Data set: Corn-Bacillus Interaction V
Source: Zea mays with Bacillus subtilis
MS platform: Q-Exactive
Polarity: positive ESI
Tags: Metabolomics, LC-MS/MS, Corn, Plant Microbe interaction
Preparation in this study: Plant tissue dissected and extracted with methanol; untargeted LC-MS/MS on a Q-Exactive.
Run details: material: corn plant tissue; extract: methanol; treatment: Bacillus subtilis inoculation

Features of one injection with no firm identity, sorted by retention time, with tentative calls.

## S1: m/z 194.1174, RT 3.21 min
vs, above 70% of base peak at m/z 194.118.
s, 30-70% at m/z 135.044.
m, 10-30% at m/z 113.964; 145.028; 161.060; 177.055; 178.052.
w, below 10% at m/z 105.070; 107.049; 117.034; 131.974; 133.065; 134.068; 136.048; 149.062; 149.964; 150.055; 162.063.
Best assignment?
Best ion formula, uncertain: C11H16NO2+.

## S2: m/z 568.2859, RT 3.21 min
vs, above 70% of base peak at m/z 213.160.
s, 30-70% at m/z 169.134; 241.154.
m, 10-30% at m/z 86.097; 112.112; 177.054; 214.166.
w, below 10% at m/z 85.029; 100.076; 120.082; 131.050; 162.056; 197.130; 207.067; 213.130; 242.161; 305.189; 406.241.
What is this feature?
Best ion formula, uncertain: C27H42N3O10+. Confidence 0.59.
Fragment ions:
  85.029 = C4H5O2+
  86.097 = C5H12N+
  100.076 = C5H10NO+
  112.112 = C7H14N+
  131.050 = C9H7O+
  162.056 = C9H8NO2+
  169.134 = C9H17N2O+
  177.054 = C10H9O3+
  213.160 = C11H21N2O2+
  241.154 = C12H21N2O3+
  305.189 = C22H25O+
  406.241 = C19H36NO8+

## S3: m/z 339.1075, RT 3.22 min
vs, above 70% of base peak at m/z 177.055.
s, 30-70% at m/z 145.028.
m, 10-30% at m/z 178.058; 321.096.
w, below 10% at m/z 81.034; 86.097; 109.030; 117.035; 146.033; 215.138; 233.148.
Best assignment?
Tentatively HY-N2723, COc1cc(C=CC(=O)OCC2OC(O)C(O)C(O)C2O)ccc1O or a related isomer (C16H20O9, [M+H-H2O]+). Confidence 0.51.
Structure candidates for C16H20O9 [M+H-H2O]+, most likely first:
  HY-N2723, COc1cc(C=CC(=O)OCC2OC(O)C(O)C(O)C2O)ccc1O: 19%
  Feruloyl Hexoside, COc1cc(C=CC(=O)OC2OC(CO)C(O)C(O)C2O)ccc1O: 14%
  something else: 67%
Fragment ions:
  81.034 = C5H5O+
  145.028 = C9H5O2+
  177.055 = C10H9O3+
  321.096 = C16H17O7+ (H2O lost)

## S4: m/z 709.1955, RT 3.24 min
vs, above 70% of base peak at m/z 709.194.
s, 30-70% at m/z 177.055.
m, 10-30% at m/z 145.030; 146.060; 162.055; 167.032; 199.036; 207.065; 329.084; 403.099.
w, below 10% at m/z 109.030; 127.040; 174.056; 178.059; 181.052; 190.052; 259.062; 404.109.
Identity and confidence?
Tentatively COc1cc(C=CC(=O)OC2C(O)C(CO)OC2(COC(C)=O)OC2OC(COC(C)=O)C(O)C(OC(C)=O)C2OC(C)=O)ccc1O or a related isomer (C30H38O18, [M+Na]+). Likely class: Carboxylic acids and derivatives. Confidence 0.51.
Fragment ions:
  127.040 = C6H7O3+
  167.032 = C6H8NaO4+
  177.055 = C10H9O3+
  199.036 = C10H8NaO3+
  207.065 = C11H11O4+
  259.062 = C14H11O5+
  329.084 = C12H18NaO9+
  403.099 = C18H20NaO9+
  709.194 = C30H38NaO18+ precursor

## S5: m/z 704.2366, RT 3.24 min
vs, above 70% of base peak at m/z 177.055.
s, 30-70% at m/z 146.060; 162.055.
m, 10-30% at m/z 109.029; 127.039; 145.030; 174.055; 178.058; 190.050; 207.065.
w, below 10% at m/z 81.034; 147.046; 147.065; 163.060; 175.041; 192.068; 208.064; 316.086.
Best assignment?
Best ion formula, uncertain: C30H42NO18+. Confidence 0.82.
Fragment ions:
  109.029 = C6H5O2+
  127.039 = C6H7O3+
  162.055 = C9H8NO2+
  174.055 = C10H8NO2+
  177.055 = C10H9O3+
  190.050 = C10H8NO3+
  207.065 = C11H11O4+

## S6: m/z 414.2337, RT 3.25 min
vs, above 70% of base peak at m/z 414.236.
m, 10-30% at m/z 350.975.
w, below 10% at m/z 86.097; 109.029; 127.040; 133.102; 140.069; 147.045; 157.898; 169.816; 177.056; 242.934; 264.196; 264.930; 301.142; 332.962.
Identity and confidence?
Composition C21H33N3NaO4+; not identified further. Another ion of the same compound would help confirm this.

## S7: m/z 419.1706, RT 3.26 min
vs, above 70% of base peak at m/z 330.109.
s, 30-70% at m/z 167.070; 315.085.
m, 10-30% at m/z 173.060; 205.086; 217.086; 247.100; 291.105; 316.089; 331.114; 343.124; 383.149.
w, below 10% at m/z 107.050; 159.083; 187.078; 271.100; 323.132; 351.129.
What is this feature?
[M+H]+ of C22H26O8; probably syringaresinol, COc1cc(C2OCC3C(c4cc(OC)c(O)c(OC)c4)OCC23)cc(OC)c1O or a near isomer. Confidence 0.80.
Structure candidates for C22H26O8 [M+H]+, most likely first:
  syringaresinol, COc1cc(C2OCC3C(c4cc(OC)c(O)c(OC)c4)OCC23)cc(OC)c1O: 41%
  something else: 59%
Fragment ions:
  107.050 = C7H7O+
  167.070 = C9H11O3+
  173.060 = C11H9O2+
  205.086 = C12H13O3+
  217.086 = C13H13O3+
  315.085 = C17H15O6+
  330.109 = C18H18O6+•
  383.149 = C22H23O6+ (2 H2O lost)

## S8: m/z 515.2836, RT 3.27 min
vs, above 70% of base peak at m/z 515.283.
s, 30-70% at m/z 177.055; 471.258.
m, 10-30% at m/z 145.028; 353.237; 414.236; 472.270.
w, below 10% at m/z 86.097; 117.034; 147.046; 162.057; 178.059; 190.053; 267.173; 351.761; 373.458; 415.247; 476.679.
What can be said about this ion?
Best ion formula, uncertain: C24H44NaO10+. This scan alone may not settle the call. Confidence 0.71.
Fragment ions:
  117.034 = C8H5O+
  145.028 = C9H5O2+
  177.055 = C10H9O3+
  515.283 = C24H44NaO10+ precursor

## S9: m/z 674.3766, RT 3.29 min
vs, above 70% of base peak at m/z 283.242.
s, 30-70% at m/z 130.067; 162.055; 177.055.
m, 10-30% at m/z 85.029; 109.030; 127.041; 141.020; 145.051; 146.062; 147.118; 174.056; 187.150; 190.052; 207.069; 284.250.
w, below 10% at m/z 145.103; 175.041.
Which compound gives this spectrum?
Best ion formula, uncertain: C33H56NO13+. Likely class: Steroids and steroid derivatives. Confidence 0.79.
Fragment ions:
  85.029 = C4H5O2+
  147.118 = C11H15+
  162.055 = C9H8NO2+
  174.056 = C10H8NO2+
  177.055 = C10H9O3+
  207.069 = C14H9NO+•
  283.242 = C21H31+
  284.250 = C21H32+•

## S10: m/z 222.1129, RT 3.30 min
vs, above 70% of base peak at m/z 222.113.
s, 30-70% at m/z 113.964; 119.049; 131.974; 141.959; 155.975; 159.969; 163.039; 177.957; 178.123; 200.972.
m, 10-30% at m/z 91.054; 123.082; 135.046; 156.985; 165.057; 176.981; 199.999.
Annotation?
Composition C12H16NO3+; not identified further. This scan alone may not settle the call. Much of the strong signal is not assigned to this ion.

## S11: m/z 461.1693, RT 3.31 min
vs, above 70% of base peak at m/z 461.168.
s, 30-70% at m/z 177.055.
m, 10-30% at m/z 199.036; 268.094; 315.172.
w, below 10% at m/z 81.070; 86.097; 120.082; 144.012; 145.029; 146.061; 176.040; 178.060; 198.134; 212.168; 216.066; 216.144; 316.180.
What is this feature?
Likely formula C24H26N2O6 ([M+Na]+, ion C24H26N2NaO6+). Likely class: Cinnamic acids and derivatives. This scan alone may not settle the call. Confidence 0.72.
Structure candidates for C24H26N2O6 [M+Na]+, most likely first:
  COc1cc(C=CC(=O)NCC=CCNC(=O)C=Cc2ccc(O)c(OC)c2)ccc1O (in silico): 7%
  COc1cc(C=CC(=O)NC2CCC2NC(=O)C=Cc2ccc(O)c(OC)c2)ccc1O (in silico): 4%
  COc1ccc(C=CC(=O)NC2CC(NC(=O)C=Cc3ccc(OC)c(O)c3)C2)cc1O: 3%
  something else: 86%
Fragment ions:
  86.097 = C5H12N+
  145.029 = C9H5O2+
  177.055 = C10H9O3+
  199.036 = C10H8NaO3+
  268.094 = C14H15NNaO3+
  461.168 = C24H26N2NaO6+ precursor

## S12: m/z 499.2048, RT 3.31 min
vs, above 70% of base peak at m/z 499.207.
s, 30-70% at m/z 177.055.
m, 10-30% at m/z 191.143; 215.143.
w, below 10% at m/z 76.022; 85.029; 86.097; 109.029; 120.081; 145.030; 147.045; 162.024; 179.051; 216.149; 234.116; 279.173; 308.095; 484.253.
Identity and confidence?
By mass alone: 120.081 C8H10N+, 86.097 C5H12N+, 85.029 C4H5O2+.

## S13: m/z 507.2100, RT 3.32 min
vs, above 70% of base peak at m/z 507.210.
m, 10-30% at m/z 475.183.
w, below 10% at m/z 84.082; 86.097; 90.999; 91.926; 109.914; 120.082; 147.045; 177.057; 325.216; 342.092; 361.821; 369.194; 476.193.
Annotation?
Precursor loses CH4O to 475.183. By mass alone: 86.097 C5H12N+, 84.082 C5H10N+. Often a marker: 86.097 (leucine or isoleucine immonium); isomers are possible.

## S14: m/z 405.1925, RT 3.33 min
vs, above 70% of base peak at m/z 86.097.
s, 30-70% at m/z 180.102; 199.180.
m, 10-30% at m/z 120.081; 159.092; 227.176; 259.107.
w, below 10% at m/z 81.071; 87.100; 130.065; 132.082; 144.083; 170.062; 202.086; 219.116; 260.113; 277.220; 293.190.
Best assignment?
By mass alone: 130.065 C9H8N+, 120.081 C8H10N+, 86.097 C5H12N+. Often a marker: 120.081 (phenylalanine immonium), 86.097 (leucine or isoleucine immonium); isomers are possible.

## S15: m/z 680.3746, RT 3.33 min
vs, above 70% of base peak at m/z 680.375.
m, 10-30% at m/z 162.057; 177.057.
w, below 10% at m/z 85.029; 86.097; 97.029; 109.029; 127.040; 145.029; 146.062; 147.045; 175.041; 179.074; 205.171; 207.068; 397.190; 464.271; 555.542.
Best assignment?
By mass alone: 109.029 C6H5O2+, 97.029 C5H5O2+, 86.097 C5H12N+, 85.029 C4H5O2+. Often a marker: 86.097 (leucine or isoleucine immonium); isomers are possible.

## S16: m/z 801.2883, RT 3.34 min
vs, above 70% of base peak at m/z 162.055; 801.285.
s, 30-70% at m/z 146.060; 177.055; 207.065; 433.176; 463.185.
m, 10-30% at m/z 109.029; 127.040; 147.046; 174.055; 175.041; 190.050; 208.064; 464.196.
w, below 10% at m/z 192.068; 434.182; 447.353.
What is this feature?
By mass alone: 109.029 C6H5O2+.

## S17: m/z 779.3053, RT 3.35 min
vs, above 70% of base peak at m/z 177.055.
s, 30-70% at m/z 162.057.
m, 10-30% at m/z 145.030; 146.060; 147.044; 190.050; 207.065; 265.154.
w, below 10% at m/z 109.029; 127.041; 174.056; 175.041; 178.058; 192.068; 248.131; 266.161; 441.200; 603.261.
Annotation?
Likely formula C40H46N2O14 ([M+H]+, ion C40H47N2O14+). This scan alone may not settle the call. Confidence 0.79.
Fragment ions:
  109.029 = C6H5O2+
  146.060 = C9H8NO+
  147.044 = C9H7O2+
  174.056 = C10H8NO2+
  177.055 = C10H9O3+
  190.050 = C10H8NO3+
  207.065 = C11H11O4+
  265.154 = C14H21N2O3+
  441.200 = C24H29N2O6+

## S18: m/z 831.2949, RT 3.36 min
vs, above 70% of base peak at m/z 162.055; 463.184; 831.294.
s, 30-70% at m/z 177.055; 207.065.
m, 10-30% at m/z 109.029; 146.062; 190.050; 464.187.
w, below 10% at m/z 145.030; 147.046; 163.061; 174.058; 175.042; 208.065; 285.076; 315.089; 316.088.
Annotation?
Best ion formula, uncertain: C41H48N2NaO15+. Another ion of the same compound would help confirm this. Confidence 0.79.
Fragment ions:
  109.029 = C6H5O2+
  162.055 = C9H8NO2+
  177.055 = C10H9O3+
  190.050 = C10H8NO3+
  207.065 = C11H11O4+
  285.076 = C16H13O5+
  315.089 = C21H12N2Na+
  316.088 = C9H18NO11+
  831.294 = C41H48N2NaO15+ precursor

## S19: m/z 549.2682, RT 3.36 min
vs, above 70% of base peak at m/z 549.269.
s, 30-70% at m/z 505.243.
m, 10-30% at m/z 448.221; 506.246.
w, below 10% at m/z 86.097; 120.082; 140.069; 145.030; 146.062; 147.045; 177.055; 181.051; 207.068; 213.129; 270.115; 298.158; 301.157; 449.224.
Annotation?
Likely formula C28H38N4O6 ([M+Na]+, ion C28H38N4NaO6+). Another ion of the same compound would help confirm this. Confidence 0.87.
Fragment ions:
  86.097 = C5H12N+
  177.055 = C10H9O3+
  549.269 = C28H38N4NaO6+ precursor

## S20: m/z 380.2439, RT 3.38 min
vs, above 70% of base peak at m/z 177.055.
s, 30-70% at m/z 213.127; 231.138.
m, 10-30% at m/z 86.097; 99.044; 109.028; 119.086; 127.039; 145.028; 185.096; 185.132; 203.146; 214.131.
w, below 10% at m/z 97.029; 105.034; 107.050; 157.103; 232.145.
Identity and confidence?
Best ion formula, uncertain: C21H34NO5+. This scan alone may not settle the call. Confidence 0.75.
Fragment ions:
  86.097 = C5H12N+
  97.029 = C5H5O2+
  99.044 = C5H7O2+
  105.034 = C7H5O+
  109.028 = C6H5O2+
  119.086 = C9H11+
  127.039 = C6H7O3+
  145.028 = C9H5O2+
  177.055 = C10H9O3+
  185.096 = C13H13O+
  185.132 = C14H17+
  231.138 = C15H19O2+

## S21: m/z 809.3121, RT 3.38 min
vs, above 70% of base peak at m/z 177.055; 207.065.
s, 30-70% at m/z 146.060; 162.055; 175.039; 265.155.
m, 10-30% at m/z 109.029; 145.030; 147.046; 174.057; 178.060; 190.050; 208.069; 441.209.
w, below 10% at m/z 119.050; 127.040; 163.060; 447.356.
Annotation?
Best ion formula, uncertain: C41H49N2O15+. This scan alone may not settle the call. Confidence 0.82.
Fragment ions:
  109.029 = C6H5O2+
  119.050 = C8H7O+
  146.060 = C9H8NO+
  162.055 = C9H8NO2+
  175.039 = C10H7O3+
  177.055 = C10H9O3+
  190.050 = C10H8NO3+
  207.065 = C11H11O4+
  265.155 = C14H21N2O3+

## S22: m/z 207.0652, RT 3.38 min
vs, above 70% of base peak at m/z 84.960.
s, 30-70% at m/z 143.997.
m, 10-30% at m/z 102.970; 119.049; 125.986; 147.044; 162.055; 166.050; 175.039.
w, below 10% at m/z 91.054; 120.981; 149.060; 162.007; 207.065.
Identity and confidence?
Reads as calcium adduct ion (CaC5H15N2O4+). Confidence 0.87.

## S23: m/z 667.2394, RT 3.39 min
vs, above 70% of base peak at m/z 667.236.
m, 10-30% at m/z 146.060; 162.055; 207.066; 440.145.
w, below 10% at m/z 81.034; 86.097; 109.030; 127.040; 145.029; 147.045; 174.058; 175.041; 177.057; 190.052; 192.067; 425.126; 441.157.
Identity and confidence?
Best ion formula, uncertain: C33H40NaO13+. This scan alone may not settle the call.

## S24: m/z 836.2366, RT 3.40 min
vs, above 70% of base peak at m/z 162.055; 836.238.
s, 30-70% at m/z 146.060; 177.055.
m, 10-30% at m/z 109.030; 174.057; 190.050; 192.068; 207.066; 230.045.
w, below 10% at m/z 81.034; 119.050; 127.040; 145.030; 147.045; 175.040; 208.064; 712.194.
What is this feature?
By mass alone: 81.034 C5H5O+.

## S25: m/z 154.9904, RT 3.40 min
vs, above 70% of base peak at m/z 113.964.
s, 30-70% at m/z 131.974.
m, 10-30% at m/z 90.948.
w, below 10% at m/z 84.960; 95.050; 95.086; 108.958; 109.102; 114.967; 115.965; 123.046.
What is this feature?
Reads as iron adduct ion (FeC4H7N2O+). Confidence 0.92.
